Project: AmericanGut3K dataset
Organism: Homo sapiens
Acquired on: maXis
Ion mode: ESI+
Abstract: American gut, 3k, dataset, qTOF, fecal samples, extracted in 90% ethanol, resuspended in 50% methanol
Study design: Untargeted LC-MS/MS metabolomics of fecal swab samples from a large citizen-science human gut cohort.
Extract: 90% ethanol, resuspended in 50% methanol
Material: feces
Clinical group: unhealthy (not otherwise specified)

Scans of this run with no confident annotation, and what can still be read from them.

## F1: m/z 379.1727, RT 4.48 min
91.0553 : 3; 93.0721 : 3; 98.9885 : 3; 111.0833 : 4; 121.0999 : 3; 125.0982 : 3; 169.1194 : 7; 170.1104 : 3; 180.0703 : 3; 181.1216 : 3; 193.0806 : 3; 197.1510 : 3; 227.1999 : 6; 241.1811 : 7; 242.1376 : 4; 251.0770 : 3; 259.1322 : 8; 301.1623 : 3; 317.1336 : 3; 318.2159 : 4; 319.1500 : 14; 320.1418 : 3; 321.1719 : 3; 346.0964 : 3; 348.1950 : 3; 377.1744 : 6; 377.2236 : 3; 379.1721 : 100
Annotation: Ion formula probably C18H28NaO7+.

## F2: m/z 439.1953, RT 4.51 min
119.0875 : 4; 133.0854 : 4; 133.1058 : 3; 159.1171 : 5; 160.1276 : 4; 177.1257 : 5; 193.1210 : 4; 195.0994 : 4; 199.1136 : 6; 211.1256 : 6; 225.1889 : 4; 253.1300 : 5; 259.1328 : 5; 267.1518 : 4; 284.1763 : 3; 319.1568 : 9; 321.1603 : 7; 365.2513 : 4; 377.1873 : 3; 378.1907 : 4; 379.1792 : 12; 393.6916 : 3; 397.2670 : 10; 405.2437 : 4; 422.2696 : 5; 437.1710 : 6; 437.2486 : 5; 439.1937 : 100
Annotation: Ion formula probably C20H32NaO9+. A better scan would help confirm this.

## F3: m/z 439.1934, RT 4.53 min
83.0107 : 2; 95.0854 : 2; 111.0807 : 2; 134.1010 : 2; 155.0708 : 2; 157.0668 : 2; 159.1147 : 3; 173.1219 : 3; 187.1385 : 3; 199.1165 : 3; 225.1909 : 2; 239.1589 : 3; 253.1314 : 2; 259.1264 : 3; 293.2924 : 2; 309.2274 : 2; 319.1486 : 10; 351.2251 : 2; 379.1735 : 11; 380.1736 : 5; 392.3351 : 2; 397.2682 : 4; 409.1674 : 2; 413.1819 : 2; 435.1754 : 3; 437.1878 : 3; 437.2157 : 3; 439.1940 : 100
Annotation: Ion formula probably C20H32NaO9+. A better scan would help confirm this.

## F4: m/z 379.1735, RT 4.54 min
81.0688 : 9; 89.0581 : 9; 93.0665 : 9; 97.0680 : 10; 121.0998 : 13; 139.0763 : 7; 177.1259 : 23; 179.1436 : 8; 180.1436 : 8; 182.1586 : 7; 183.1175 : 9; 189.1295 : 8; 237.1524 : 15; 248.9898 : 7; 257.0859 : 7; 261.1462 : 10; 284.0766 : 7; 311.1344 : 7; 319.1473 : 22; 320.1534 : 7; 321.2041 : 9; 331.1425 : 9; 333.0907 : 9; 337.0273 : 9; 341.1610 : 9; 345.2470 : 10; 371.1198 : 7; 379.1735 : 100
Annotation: Composition C18H28NaO7+; not identified further. A better scan would help confirm this.

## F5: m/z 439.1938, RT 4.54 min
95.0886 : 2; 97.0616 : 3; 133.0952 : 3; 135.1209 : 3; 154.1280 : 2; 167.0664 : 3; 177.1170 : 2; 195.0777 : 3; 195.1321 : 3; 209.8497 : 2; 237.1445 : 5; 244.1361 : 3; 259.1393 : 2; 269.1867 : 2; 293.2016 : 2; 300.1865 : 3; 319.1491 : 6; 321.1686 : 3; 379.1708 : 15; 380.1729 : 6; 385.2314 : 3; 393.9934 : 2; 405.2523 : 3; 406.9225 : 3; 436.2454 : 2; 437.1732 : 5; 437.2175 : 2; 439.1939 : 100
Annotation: Ion formula probably C20H32NaO9+.

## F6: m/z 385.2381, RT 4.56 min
107.0861 : 6 (C8H11+); 117.0709 : 5; 121.0668 : 7; 121.1014 : 17 (C9H13+); 135.0785 : 8; 147.0804 : 12 (C10H11O+); 147.1118 : 5; 157.0691 : 6; 157.1015 : 5 (C12H13+); 159.0784 : 6; 171.0792 : 13 (C12H11O+); 173.0952 : 8 (C12H13O+); 185.1370 : 7; 211.1122 : 6 (C15H15O+ loss of C9H18O3); 213.1632 : 13 (C16H21+ loss of C8H12O4); 225.1265 : 9 (C16H17O+ loss of C8H16O3); 233.1530 : 5 (C15H21O2+ loss of C9H12O2); 321.2268 : 17; 323.1397 : 7; 331.2025 : 7; 339.2322 : 5 (C23H31O2+ loss of CH2O2); 349.2156 : 27 (C24H29O2+ loss of 2 H2O); 350.2192 : 10; 367.2264 : 100 (C24H31O3+ loss of H2O); 368.2289 : 24; 383.1105 : 7; 383.1688 : 78; 385.2355 : 17 (C24H33O4+ precursor)
Annotation: [M+H]+ of C24H32O4; best candidate, uncertain: CC(CCC(=O)O)C1CCC2C3CCC4=CC(=O)C=CC4(C)C3CC(=O)C12C. A better scan would help confirm this. Confidence 0.54.
Candidates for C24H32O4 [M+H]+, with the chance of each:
  CC(CCC(=O)O)C1CCC2C3CCC4=CC(=O)C=CC4(C)C3CC(=O)C12C 54%
  CC12C=CC(=O)C=C1CCC1C2CCC2(C)C1C1CCC1C2(O)CCC(=O)O 11%
  none of these 35%

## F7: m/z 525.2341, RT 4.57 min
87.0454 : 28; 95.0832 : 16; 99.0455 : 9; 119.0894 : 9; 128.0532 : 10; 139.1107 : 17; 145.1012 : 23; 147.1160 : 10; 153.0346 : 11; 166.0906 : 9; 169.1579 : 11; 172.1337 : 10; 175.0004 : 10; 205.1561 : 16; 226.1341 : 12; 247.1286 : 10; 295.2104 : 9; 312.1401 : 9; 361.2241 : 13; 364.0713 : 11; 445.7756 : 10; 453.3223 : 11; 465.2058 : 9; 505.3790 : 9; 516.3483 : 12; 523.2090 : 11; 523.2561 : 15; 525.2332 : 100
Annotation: Ion formula probably C24H38NaO11+. A better scan would help confirm this.

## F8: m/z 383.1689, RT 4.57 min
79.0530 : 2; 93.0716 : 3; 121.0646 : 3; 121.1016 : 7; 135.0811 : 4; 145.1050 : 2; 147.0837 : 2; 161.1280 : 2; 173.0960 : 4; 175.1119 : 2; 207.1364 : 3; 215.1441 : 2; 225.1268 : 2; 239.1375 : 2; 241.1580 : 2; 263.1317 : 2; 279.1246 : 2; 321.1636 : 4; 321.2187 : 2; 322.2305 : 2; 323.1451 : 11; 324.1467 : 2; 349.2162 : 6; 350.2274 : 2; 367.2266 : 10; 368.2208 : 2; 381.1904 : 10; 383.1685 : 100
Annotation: Ion formula probably C17H28NaO8+.
